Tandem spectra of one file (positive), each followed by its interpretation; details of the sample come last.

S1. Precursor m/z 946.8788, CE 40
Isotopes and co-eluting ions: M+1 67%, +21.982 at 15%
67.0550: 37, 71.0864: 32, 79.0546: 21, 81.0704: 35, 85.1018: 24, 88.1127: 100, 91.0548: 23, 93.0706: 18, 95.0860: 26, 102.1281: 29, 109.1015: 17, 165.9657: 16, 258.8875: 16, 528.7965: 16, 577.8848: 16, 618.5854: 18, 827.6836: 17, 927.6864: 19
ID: Best ion formula, uncertain: C60H116NO6+. Confidence 0.78. RT = 16.6 min.
Annotated peaks: 618.5854 = C40H76NO3+; 109.1015 = C8H13+; 95.0860 = C7H11+; 93.0706 = C7H9+; 91.0548 = C7H7+; 85.1018 = C6H13+; 81.0704 = C6H9+; 79.0546 = C6H7+; 71.0864 = C5H11+; 67.0550 = C5H7+

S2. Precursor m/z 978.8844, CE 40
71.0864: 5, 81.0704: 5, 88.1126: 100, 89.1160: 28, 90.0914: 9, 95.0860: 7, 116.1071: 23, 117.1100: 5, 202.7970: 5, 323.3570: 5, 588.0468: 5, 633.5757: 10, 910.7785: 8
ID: Best ion formula, uncertain: C64H116NO5+. This ion alone may not settle the call. Confidence 0.51. RT = 16.6 min.
Annotated peaks: 116.1071 = C6H14NO+; 95.0860 = C7H11+; 90.0914 = C4H12NO+; 88.1126 = C5H14N+; 81.0704 = C6H9+; 71.0864 = C5H11+

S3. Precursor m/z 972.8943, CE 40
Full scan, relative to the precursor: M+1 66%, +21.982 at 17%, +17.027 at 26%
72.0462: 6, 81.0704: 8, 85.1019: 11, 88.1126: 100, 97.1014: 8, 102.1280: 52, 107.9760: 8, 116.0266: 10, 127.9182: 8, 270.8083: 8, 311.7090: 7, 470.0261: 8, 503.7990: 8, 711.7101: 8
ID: The ion is C62H118NO6+. This scan alone may not settle the call. Confidence 0.92. RT = 16.7 min.
Annotated peaks: 97.1014 = C7H13+; 85.1019 = C6H13+; 81.0704 = C6H9+

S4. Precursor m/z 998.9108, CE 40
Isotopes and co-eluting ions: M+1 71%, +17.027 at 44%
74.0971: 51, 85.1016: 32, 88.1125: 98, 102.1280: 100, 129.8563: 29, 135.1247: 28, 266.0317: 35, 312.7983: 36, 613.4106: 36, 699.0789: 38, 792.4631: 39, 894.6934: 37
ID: Best ion formula, uncertain: C64H120NO6+. Confidence 0.74. RT = 16.7 min.
Annotated peaks: 85.1016 = C6H13+

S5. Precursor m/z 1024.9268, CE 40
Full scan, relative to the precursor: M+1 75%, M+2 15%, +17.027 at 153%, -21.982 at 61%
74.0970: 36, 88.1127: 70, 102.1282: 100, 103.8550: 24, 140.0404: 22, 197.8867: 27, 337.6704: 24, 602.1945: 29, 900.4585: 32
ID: Best ion formula, uncertain: C66H122NO6+. Confidence 0.71. RT = 16.7 min

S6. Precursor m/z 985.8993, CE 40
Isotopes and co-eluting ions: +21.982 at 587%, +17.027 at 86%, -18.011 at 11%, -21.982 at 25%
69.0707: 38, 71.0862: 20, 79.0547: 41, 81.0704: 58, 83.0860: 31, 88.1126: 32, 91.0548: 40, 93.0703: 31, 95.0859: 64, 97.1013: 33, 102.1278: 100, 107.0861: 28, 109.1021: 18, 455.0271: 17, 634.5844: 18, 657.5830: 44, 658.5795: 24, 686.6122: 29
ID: The ion is C63H118NO6+. Likely class: Glycerolipids. What was isolated is the M+1 isotope of that ion. Confidence 0.92. RT = 16.7 min

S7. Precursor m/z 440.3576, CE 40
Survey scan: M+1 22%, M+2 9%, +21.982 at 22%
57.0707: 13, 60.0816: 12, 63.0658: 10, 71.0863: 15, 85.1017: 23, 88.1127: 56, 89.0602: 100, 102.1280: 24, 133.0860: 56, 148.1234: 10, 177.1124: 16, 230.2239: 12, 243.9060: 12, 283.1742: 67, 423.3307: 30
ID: Best ion formula, uncertain: C22H50NO7+. Likely class: Organooxygen compounds. Confidence 0.87. RT = 16.7 min.
Annotated peaks: 423.3307 = C22H47O7+ loss of NH3; 177.1124 = C8H17O4+; 133.0860 = C6H13O3+; 89.0602 = C4H9O2+; 85.1017 = C6H13+; 71.0863 = C5H11+; 57.0707 = C4H9+

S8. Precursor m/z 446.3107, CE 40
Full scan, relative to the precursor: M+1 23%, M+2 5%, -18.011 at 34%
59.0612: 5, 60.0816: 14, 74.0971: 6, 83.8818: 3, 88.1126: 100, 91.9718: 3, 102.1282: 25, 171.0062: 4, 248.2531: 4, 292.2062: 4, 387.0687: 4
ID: Small ions: 102.1282 C6H16N+, 88.1126 C5H14N+, 74.0971 C4H12N+, 60.0816 C3H10N+, 59.0612 C2H7N2+. No formula scored well. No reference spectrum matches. RT = 16.7 min

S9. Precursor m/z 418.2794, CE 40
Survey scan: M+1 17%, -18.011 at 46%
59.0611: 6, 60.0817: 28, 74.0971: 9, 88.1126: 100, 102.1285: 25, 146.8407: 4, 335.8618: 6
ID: Best ion formula, uncertain: C21H40NO7+. Confidence 0.52. RT = 16.7 min.
Annotated peaks: 102.1285 = C6H16N+; 88.1126 = C5H14N+; 74.0971 = C4H12N+; 60.0817 = C3H10N+

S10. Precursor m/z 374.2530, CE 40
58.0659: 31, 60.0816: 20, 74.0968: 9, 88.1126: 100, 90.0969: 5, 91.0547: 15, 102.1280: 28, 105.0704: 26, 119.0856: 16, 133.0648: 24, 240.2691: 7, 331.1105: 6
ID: Best ion formula, uncertain: C19H36NO6+. Confidence 0.73. The spectrum may be mixed. RT = 16.7 min.
Annotated peaks: 240.2691 = C16H34N+; 133.0648 = C9H9O+; 119.0856 = C9H11+; 105.0704 = C8H9+; 102.1280 = C6H16N+; 91.0547 = C7H7+; 88.1126 = C5H14N+; 74.0968 = C4H12N+; 60.0816 = C3H10N+; 58.0659 = C3H8N+

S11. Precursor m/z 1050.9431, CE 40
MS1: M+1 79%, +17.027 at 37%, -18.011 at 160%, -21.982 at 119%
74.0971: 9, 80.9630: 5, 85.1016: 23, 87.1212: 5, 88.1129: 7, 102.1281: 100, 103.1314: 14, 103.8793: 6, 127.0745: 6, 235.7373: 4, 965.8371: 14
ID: Best ion formula, uncertain: C68H124NO6+. This scan alone may not settle the call. Confidence 0.70. RT = 16.8 min.
Annotated peaks: 85.1016 = C6H13+

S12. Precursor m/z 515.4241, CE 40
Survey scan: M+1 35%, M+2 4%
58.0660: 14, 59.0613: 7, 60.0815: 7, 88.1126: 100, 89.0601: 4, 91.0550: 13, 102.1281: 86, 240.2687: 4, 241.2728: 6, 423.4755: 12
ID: Small ions: 102.1281 C6H16N+, 91.0550 C7H7+, 88.1126 C5H14N+, 60.0815 C3H10N+, 59.0613 C2H7N2+, 58.0660 C3H8N+. Candidate ion formulas, none certain: C29H59N2O3S+ (73% of fragment height). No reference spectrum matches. RT = 16.8 min

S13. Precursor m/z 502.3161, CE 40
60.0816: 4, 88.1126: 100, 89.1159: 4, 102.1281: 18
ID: Best ion formula, uncertain: C29H44NO6+. The call may need more than this one scan. Confidence 0.62. The spectrum may be mixed. RT = 16.8 min

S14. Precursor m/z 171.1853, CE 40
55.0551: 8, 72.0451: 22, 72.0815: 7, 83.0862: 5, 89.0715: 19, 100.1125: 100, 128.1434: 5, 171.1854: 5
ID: Likely formula C10H22N2 ([M+H]+, ion C10H23N2+). Confidence 0.88. The spectrum may be mixed. RT = 16.8 min.
Annotated peaks: 171.1854 = precursor; 128.1434 = C8H18N+ loss of C2H5N; 100.1125 = C6H14N+ loss of C4H9N; 83.0862 = C6H11+ loss of C4H12N2; 72.0815 = C4H10N+ loss of C6H13N; 55.0551 = C4H7+

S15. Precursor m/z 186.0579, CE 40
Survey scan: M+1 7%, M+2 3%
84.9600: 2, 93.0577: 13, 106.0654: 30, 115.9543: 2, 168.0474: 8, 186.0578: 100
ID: Best ion formula, uncertain: C8H12NO2S+. The call may need more than this one scan. Confidence 0.84. RT = 16.9 min.
Annotated peaks: 186.0578 = precursor; 168.0474 = C8H10NOS+ loss of H2O; 106.0654 = C7H8N+ loss of CH4O2S; 93.0577 = C6H7N+•

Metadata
Organism or sample type: Mus musculus
Mass spectrometer: Thermo Q Exactive Plus Orbitrap
Study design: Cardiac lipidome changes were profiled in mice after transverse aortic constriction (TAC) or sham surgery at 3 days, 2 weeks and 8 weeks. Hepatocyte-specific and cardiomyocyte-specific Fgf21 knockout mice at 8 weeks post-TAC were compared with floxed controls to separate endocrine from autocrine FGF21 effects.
Sample: time: 3 days post-surgery; material: heart; genotype: Fgf21 floxed control (wild type); treatment: transverse aortic constriction; method: positive ion mode, reversed phase C18
Study: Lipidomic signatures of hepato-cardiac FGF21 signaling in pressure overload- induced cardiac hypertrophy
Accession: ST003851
